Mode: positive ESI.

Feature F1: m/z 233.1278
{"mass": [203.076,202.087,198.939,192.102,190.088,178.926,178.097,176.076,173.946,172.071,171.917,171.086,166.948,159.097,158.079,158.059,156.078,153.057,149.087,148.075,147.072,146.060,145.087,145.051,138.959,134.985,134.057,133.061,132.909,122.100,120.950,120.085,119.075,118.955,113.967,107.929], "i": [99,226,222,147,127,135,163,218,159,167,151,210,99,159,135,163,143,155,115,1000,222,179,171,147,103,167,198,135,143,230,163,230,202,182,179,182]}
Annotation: Best ion formula, uncertain: C13H17N2O2+. Much of the strong signal is not assigned to this ion. RT 0.9 min.

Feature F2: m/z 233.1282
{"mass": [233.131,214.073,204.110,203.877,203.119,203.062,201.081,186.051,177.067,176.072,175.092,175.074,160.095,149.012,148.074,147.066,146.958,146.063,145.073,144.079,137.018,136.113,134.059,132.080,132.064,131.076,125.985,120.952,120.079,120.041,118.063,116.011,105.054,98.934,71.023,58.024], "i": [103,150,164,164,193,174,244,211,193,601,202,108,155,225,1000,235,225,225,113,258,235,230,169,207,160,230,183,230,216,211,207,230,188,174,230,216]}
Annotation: Best ion formula, uncertain: C13H17N2O2+. Much of the strong signal is not assigned to this ion. RT 0.7 min.

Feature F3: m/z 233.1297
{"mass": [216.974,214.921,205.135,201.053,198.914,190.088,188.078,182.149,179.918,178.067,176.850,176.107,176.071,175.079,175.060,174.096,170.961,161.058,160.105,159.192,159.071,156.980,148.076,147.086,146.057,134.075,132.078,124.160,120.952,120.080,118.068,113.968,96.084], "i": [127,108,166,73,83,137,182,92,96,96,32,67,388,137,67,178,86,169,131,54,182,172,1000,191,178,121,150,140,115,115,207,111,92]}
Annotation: Best ion formula, uncertain: C13H17N2O2+. Much of the strong signal is not assigned to this ion. RT 1.0 min.

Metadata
Acquired on: maXis
Study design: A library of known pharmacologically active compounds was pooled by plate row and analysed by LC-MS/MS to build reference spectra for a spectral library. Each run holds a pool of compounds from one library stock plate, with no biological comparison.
Run details: run type: standard; extract: methanol; dose: 10 µM
Dataset: NIH Pharmacologically Active Library
